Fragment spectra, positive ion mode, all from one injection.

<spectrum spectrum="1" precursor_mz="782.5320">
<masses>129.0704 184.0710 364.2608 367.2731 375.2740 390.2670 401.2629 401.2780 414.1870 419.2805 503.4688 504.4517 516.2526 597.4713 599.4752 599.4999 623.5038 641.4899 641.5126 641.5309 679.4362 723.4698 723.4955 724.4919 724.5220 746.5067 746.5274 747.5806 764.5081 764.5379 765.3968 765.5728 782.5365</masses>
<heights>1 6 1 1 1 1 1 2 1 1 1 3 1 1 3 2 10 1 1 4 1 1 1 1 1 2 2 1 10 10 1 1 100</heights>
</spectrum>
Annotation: Best ion formula, uncertain: C43H77NO9P+. Eluted at 276 s.

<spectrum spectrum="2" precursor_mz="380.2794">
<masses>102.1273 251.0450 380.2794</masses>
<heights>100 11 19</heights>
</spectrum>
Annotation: Low-mass fragments fit 102.1273 C6H16N+. Ranked ion formulas (unconfirmed): C22H38NO4+, score 0.32. Eluted at 277 s.

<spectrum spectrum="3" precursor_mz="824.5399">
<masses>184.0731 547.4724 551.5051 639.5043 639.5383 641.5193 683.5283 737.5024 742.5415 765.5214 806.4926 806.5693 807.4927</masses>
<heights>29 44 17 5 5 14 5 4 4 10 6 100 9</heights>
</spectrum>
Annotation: Best ion formula, uncertain: C45H79NO10P+. A better scan would help confirm this. Eluted at 281 s.
Annotated peaks: 184.0731 C5H15NO4P+ | 547.4724 C35H63O4+ | 551.5051 C35H67O4+ | 639.5383 C42H71O4+ | 683.5283 C43H71O6+

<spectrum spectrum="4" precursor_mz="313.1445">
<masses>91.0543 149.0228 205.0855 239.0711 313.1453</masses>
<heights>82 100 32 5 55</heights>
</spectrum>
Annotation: [M+H]+ of C19H20O4; probably Benzyl butyl phthalate, CCCCOC(=O)c1ccccc1C(=O)OCc1ccccc1 or a near isomer. Class: Benzene and substituted derivatives. Eluted at 287 s.
Structure candidates for C19H20O4 [M+H]+, most likely first: Benzyl butyl phthalate, CCCCOC(=O)c1ccccc1C(=O)OCc1ccccc1 45% | not listed 55%
Annotated peaks: 91.0543 C7H7+ | 149.0228 C8H5O3+ | 205.0855 C12H13O3+ | 239.0711 C15H11O3+ | 313.1453 C19H21O4+ precursor

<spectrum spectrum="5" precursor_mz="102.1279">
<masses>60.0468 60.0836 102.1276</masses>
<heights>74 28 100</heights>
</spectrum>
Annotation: Best ion formula, uncertain: C6H16N+. Possibly formed in the source. Eluted at 289 s.

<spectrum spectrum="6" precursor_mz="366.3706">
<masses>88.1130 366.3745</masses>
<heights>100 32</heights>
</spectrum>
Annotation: Best ion formula, uncertain: C24H48NO+. Eluted at 322 s.
Structure candidates for C24H47NO [M+H]+, most likely first: N-pentylnonadec-9-enamide, CCCCCCCCCC=CCCCCCCCC(=O)NCCCCC 12% | not listed 88%
Annotated peaks: 88.1130 C5H14N+ | 366.3745 C24H48NO+ precursor

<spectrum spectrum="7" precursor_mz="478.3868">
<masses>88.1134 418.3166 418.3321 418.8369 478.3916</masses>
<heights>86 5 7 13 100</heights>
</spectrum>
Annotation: Ion formula C29H52NO4+; adduct and structure open. A better scan would help confirm this. Eluted at 453 s.

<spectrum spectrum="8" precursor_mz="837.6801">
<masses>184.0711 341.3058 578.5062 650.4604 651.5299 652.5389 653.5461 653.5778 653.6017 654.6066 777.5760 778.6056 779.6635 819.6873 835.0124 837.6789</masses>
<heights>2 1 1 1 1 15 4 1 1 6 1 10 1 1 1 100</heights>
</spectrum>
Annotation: C47H95N2NaO6P+; most likely C47H95N2O6P as [M+Na]+. No structure assigned. Eluted at 472 s.
Annotated peaks: 778.6056 C44H86NNaO6P+ | 779.6635 C46H93NaO5P+ | 837.6789 C47H95N2NaO6P+ precursor

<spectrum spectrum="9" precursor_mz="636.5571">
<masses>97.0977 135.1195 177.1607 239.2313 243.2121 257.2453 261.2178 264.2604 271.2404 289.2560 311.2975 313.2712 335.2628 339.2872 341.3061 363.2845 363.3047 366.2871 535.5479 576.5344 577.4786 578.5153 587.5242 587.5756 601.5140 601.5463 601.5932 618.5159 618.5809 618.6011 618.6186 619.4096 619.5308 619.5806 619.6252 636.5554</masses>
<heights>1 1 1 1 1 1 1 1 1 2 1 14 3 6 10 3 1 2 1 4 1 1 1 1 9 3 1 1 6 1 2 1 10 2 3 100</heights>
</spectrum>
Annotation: Ion formula C39H74NO5+; adduct and structure open. Eluted at 476 s.

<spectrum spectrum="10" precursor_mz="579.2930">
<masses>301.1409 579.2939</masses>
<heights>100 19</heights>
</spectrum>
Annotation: Best ion formula, uncertain: C32H44NaO8+. A better scan would help confirm this. Eluted at 496 s.
Annotated peaks: 301.1409 C16H22NaO4+ | 579.2939 C32H44NaO8+ precursor

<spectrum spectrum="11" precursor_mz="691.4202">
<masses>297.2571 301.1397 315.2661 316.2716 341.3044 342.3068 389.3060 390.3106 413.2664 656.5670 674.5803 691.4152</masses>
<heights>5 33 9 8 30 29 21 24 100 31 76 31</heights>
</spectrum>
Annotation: Best ion formula, uncertain: C40H60NaO8+. A better scan would help confirm this. Eluted at 502 s.
Structure candidates for C40H60O8 [M+Na]+, most likely first: CCC(C)C(=O)c1c(O)c(CC=C(C)C)c(O)c(C(CCCCC(C)C)c2c(O)c(CC=C(C)C)c(O)c(C(O)C(C)CC)c2O)c1O (in silico) 11% | not listed 89%
Annotated peaks: 301.1397 C16H22NaO4+ | 341.3044 C21H41O3+ | 389.3060 C25H41O3+ | 691.4152 C40H60NaO8+ precursor

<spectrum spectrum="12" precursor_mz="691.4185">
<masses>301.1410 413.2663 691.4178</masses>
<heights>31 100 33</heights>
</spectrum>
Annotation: Best ion formula, uncertain: C40H60NaO8+. Eluted at 526 s.
Annotated peaks: 301.1410 C16H22NaO4+ | 691.4178 C40H60NaO8+ precursor

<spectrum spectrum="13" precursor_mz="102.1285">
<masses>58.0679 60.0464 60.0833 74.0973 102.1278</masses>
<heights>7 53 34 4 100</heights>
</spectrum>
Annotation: Best ion formula, uncertain: C6H16N+. Eluted at 531 s.

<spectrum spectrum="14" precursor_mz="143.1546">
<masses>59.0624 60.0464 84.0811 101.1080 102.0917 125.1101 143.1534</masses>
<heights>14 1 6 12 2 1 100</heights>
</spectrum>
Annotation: C8H19N2+; most likely C8H18N2 as [M+H]+. No structure assigned. Class: Organonitrogen compounds. Eluted at 531 s.
Structure candidates for C8H18N2 [M+H]+, most likely first: N,N'-di(propan-2-yl)ethene-1,2-diamine, CC(C)NC=CNC(C)C 6% | N,N'-di(propan-2-yl)ethanimidamide, CC(=NC(C)C)NC(C)C 6% | not listed 88%
Annotated peaks: 84.0811 C5H10N+ | 101.1080 C5H13N2+ | 143.1534 C8H19N2+ precursor

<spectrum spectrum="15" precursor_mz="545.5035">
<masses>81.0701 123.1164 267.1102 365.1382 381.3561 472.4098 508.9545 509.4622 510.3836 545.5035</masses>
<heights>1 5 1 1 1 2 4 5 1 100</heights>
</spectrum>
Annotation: Low-mass fragments fit 123.1164 C9H15+, 81.0701 C6H9+. Eluted at 564 s.

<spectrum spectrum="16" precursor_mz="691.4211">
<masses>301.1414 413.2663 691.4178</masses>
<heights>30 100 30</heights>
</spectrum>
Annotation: Best ion formula, uncertain: C40H60NaO8+. A better scan would help confirm this. Eluted at 660 s.

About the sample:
Organism or sample type: Mus musculus
Run details: genotype: RAGE knockout; method: QTOF positive mode; material: macrophages; treatment: adipocyte conditioned medium, BSA
Data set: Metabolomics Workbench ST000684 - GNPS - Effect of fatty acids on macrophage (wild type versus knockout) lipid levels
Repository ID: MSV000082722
